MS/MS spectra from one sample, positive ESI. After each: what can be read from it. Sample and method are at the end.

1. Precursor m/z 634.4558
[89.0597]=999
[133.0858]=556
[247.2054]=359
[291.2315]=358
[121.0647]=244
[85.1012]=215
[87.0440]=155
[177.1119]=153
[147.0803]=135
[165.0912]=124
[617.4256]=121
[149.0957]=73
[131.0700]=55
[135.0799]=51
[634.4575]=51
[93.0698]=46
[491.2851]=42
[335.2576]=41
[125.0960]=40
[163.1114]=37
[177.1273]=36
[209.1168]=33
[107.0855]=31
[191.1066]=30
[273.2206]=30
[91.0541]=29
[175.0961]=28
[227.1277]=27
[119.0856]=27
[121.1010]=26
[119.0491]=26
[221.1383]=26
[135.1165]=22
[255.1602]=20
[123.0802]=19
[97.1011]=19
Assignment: [M+NH4]+ of C33H60O10; best candidate, uncertain: Nonoxynol-9, CCCCCCCCCc1ccc(OCCOCCOCCOCCOCCOCCOCCOCCOCCO)cc1. RT = 6.3 min.
Candidates for C33H60O10 [M+NH4]+, with the chance of each: Nonoxynol-9, CCCCCCCCCc1ccc(OCCOCCOCCOCCOCCOCCOCCOCCOCCO)cc1, p=61% | CCC(C)CCC(CC)c1ccc(OCCOCCOCCOCCOCCOCCOCCOCCOCCO)cc1, p=6% | CCC(C)CC(C)(CC)c1ccc(OCCOCCOCCOCCOCCOCCOCCOCCOCCO)cc1, p=5% | CCCCCCCCCc1ccccc1OCCOCCOCCOCCOCCOCCOCCOCCOCCO, p=3% | other, p=25%
Assigned peaks: 85.1012 C6H13+ | 87.0440 C4H7O2+ | 89.0597 C4H9O2+ | 93.0698 C7H9+ | 121.0647 C8H9O+ | 131.0700 C6H11O3+ | 133.0858 C6H13O3+ | 147.0803 C10H11O+ | 149.0957 C10H13O+ | 165.0912 C10H13O2+ | 177.1119 C8H17O4+ | 247.2054 C17H27O+ | 291.2315 C19H31O2+ | 335.2576 C21H35O3+ | 491.2851 C24H43O10+ | 617.4256 C33H61O10+ (loss of NH3) | 634.4575 C33H64NO10+ precursor

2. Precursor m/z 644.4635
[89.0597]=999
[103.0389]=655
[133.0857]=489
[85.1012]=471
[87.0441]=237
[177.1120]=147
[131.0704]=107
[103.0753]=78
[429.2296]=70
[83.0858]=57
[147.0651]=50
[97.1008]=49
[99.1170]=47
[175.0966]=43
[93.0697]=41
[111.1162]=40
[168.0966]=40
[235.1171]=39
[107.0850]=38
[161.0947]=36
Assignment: Low-mass fragments fit 133.0857 C6H13O3+, 131.0704 C6H11O3+, 103.0753 C5H11O2+, 103.0389 C4H7O3+, 89.0597 C4H9O2+, 87.0441 C4H7O2+, 85.1012 C6H13+, 83.0858 C6H11+. RT = 6.2 min

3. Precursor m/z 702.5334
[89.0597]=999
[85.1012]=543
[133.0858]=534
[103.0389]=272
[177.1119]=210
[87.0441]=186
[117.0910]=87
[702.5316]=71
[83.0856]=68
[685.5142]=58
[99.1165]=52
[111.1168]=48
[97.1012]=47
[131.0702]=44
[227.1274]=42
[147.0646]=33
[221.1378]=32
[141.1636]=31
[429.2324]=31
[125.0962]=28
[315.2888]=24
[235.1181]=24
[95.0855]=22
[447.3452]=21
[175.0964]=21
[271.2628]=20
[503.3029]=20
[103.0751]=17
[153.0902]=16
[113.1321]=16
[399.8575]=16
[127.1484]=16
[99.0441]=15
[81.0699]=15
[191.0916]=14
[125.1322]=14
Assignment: Ion C35H76NO12+, likely [M+NH4]+ of C35H72O12; structure open. RT = 6.5 min.
Candidates for C35H72O12 [M+NH4]+, with the chance of each: CCCCCCCCCCCCCOCCOCCOCCOCCOCCOCCOCCOCCOCCOCCOCCO, p=47% | CC(C)CCCCCCCCCCOCCOCCOCCOCCOCCOCCOCCOCCOCCOCCOCCO, p=4% | other, p=49%
Assigned peaks: 83.0856 C6H11+ | 85.1012 C6H13+ | 87.0441 C4H7O2+ | 89.0597 C4H9O2+ | 97.1012 C7H13+ | 99.1165 C7H15+ | 103.0389 C4H7O3+ | 111.1168 C8H15+ | 117.0910 C6H13O2+ | 131.0702 C6H11O3+ | 133.0858 C6H13O3+ | 177.1119 C8H17O4+ | 227.1274 C12H19O4+ | 702.5316 C35H76NO12+ precursor

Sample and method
Species named by the depositors: Homo sapiens
MS platform: Q Exactive
Study design: Surface swabs from homes were collected with ethanol-moistened swabs and extracted with ethanol to characterise the chemistry of the indoor human habitat. Runs are swab samples from surfaces plus solvent blanks.
This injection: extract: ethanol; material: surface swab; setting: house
Dataset: Homechem LCMS data
Keywords: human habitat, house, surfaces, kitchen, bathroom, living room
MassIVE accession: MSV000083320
